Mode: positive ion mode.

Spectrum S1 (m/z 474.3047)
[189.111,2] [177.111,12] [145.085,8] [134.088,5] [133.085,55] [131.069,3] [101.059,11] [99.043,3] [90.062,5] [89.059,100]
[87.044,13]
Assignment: Fragments with one fitting formula: 145.085 C7H13O3+, 133.085 C6H13O3+, 101.059 C5H9O2+, 89.059 C4H9O2+, 87.044 C4H7O2+. Elutes at 5.0 min.

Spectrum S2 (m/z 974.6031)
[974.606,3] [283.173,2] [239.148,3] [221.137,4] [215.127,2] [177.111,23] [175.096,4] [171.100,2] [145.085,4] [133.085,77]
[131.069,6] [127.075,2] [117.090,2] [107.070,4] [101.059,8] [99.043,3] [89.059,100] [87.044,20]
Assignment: Likely formula C43H88O22 ([M+NH4]+, ion C43H92NO22+). Estimated probability 0.86. Elutes at 5.0 min.
Ranked candidates for C43H88O22 [M+NH4]+: COCCOCCOCCOCCOCCOCCOCCOCCOCCOCCOCCOCCOCCOCCOCCOCCOCCOCCOCCOCCOCCO, p=44%; something else, p=56%
Peaks: 974.606: C43H92NO22+ precursor; 177.111: C8H17O4+; 145.085: C7H13O3+; 133.085: C6H13O3+; 131.069: C6H11O3+; 101.059: C5H9O2+; 89.059: C4H9O2+; 87.044: C4H7O2+

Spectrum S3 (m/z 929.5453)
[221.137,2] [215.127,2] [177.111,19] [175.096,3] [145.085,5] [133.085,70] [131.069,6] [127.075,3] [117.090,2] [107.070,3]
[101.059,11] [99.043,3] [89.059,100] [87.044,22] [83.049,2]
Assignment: Tentative composition C41H85O22+. Estimated probability 0.61. Elutes at 5.0 min.
Peaks: 177.111: C8H17O4+; 145.085: C7H13O3+; 133.085: C6H13O3+; 131.069: C6H11O3+; 101.059: C5H9O2+; 89.059: C4H9O2+; 87.044: C4H7O2+

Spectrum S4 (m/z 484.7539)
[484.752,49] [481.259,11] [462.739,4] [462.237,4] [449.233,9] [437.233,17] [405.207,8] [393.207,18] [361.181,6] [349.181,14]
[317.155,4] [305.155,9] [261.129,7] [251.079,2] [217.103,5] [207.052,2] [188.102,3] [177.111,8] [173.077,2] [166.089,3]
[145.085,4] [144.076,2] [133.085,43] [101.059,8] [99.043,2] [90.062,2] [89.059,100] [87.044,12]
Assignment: Fragments with one fitting formula: 133.085 C6H13O3+, 101.059 C5H9O2+, 89.059 C4H9O2+, 87.044 C4H7O2+. Elutes at 5.0 min.

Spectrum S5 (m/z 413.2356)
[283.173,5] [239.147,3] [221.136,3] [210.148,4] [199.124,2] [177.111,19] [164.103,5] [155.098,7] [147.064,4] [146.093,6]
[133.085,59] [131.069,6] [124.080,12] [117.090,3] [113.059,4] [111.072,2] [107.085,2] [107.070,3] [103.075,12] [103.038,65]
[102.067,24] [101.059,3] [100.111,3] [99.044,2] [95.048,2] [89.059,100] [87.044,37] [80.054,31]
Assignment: Likely magnesium adduct ion: MgC15H39N3O6S+. Estimated probability 0.61. Elutes at 5.2 min.

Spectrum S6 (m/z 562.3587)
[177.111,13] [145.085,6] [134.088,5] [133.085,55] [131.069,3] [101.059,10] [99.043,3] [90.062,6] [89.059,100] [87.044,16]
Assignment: Fragments with one fitting formula: 145.085 C7H13O3+, 133.085 C6H13O3+, 101.059 C5H9O2+, 89.059 C4H9O2+, 87.044 C4H7O2+. Tentative formulas, best first: C27H53N3O7P+ (score 0.20, explains 86%). Elutes at 5.3 min.

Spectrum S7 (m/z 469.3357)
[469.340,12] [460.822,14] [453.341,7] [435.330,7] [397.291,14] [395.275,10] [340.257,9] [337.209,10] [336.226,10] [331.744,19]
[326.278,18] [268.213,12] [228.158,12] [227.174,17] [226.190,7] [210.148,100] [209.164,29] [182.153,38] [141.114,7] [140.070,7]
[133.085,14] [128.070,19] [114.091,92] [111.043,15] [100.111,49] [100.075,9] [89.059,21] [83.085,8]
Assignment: Likely formula C24H44N4O5 ([M+H]+, ion C24H45N4O5+). Estimated probability 0.80. Elutes at 5.5 min.
Peaks: 469.340: C24H45N4O5+ precursor; 340.257: C18H34N3O3+; 337.209: C18H29N2O4+; 336.226: C18H30N3O3+; 326.278: C18H36N3O2+; 228.158: C12H22NO3+; 227.174: C12H23N2O2+; 226.190: C12H24N3O+; 210.148: C12H20NO2+; 209.164: C12H21N2O+; 182.153: C11H20NO+; 140.070: C7H10NO2+; 128.070: C6H10NO2+; 114.091: C6H12NO+; 111.043: C6H7O2+; 100.111: C6H14N+; 100.075: C5H10NO+; 83.085: C6H11+

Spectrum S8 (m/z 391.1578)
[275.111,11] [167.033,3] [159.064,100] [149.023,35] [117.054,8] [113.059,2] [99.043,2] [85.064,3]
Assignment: Tentative formulas, best first: C17H27O10+ (score 0.82, explains 88%). The first would be C17H26O10 as [M+H]+. If C17H27O10+: main product ions: 275.111 C12H19O7+, 159.064 C7H11O4+, 149.023 C8H5O3+, 117.054 C5H9O3+. Elutes at 5.6 min.

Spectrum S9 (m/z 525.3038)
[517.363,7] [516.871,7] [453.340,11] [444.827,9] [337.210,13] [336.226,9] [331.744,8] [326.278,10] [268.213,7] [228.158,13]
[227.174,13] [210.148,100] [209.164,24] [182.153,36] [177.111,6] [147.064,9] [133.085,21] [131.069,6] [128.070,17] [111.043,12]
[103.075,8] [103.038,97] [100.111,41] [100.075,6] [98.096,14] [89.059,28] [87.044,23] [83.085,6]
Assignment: Fragments with one fitting formula: 147.064 C6H11O4+, 133.085 C6H13O3+, 131.069 C6H11O3+, 128.070 C6H10NO2+, 111.043 C6H7O2+, 103.075 C5H11O2+, 103.038 C4H7O3+, 100.111 C6H14N+, 100.075 C5H10NO+, 98.096 C6H12N+, 89.059 C4H9O2+, 87.044 C4H7O2+, 83.085 C6H11+. Elutes at 5.6 min.

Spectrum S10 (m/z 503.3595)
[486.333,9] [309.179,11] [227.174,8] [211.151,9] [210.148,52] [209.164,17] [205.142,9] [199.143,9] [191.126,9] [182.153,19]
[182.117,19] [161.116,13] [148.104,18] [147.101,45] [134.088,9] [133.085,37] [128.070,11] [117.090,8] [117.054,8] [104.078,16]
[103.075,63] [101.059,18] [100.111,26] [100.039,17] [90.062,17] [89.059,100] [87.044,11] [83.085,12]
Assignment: Tentative composition C23H52NO10+. What was isolated is the M+1 isotope of that ion. Estimated probability 0.81. Elutes at 5.8 min.

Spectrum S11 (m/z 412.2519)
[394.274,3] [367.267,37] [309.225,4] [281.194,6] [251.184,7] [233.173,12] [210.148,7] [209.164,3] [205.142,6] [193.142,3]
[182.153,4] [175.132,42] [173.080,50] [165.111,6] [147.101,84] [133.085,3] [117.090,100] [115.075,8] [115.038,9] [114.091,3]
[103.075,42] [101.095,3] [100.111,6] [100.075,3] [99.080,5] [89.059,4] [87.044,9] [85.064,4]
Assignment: Tentative formulas, best first: C18H38NO9+ (score 0.55, explains 93%). If C18H38NO9+: fragment formulas: 281.194 C13H29O6+, 251.184 C12H27O5+, 233.173 C12H25O4+, 210.148 C12H20NO2+, 205.142 C10H21O4+, 182.153 C11H20NO+, 175.132 C9H19O3+, 173.080 C8H13O4+, 165.111 C7H17O4+, 147.101 C7H15O3+, 117.090 C6H13O2+, 115.075 C6H11O2+, 115.038 C5H7O3+, 103.075 C5H11O2+, 99.080 C6H11O+, 89.059 C4H9O2+, 87.044 C4H7O2+. Elutes at 5.9 min.

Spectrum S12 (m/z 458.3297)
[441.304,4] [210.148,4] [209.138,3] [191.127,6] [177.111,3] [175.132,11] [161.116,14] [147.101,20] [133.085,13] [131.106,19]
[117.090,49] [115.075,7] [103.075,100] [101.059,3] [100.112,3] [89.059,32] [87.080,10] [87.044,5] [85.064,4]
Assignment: Likely formula C21H44O9 ([M+NH4]+, ion C21H48NO9+). Estimated probability 0.89. Elutes at 6.0 min.
Peaks: 210.148: C12H20NO2+; 191.127: C9H19O4+; 175.132: C9H19O3+; 161.116: C8H17O3+; 147.101: C7H15O3+; 133.085: C6H13O3+; 131.106: C7H15O2+; 117.090: C6H13O2+; 115.075: C6H11O2+; 103.075: C5H11O2+; 89.059: C4H9O2+; 87.080: C5H11O+; 87.044: C4H7O2+

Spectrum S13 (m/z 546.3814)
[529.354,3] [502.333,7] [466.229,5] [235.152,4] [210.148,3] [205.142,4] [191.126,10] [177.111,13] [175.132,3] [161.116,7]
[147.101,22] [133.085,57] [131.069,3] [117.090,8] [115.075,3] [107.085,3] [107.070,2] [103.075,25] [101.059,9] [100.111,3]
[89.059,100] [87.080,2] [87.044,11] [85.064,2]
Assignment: Tentative composition C25H56NO11+. Estimated probability 0.61. Elutes at 6.0 min.
Ranked candidates for C25H52O11 [M+NH4]+: CCCCOCCOCCOCCOCCOCCOCCOCCOCCOCCOCCOC, p=24%; something else, p=76%
Peaks: 191.126: C9H19O4+; 177.111: C8H17O4+; 161.116: C8H17O3+; 147.101: C7H15O3+; 133.085: C6H13O3+; 117.090: C6H13O2+; 103.075: C5H11O2+; 101.059: C5H9O2+; 89.059: C4H9O2+; 87.044: C4H7O2+

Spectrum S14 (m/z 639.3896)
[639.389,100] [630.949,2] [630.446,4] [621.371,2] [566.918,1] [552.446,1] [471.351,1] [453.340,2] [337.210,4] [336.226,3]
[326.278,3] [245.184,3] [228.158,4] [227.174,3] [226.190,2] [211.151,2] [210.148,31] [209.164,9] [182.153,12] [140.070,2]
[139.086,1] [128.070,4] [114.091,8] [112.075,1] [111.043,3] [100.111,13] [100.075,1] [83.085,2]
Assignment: Tentative composition C29H60NaO13+. Another ion of the same compound would help confirm this. Elutes at 6.1 min.

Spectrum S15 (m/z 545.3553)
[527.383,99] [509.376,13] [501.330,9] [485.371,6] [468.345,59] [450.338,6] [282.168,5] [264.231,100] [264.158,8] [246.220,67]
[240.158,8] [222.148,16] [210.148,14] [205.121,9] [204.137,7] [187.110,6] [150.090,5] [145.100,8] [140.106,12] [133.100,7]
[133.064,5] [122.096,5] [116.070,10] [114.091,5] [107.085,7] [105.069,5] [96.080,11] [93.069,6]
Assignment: Fragments with one fitting formula: 145.100 C11H13+, 140.106 C8H14NO+, 133.100 C10H13+, 122.096 C8H12N+, 116.070 C5H10NO2+, 107.085 C8H11+, 105.069 C8H9+, 96.080 C6H10N+, 93.069 C7H9+. Elutes at 6.1 min.

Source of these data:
Source given for the study: environmental samples
MS platform: Q Exactive
Preparation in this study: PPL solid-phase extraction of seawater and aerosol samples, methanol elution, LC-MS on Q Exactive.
Time: bloom 2B
Extract: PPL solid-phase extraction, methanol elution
Title: IIN - MART2018 Sea Spray Aerosol
Accession: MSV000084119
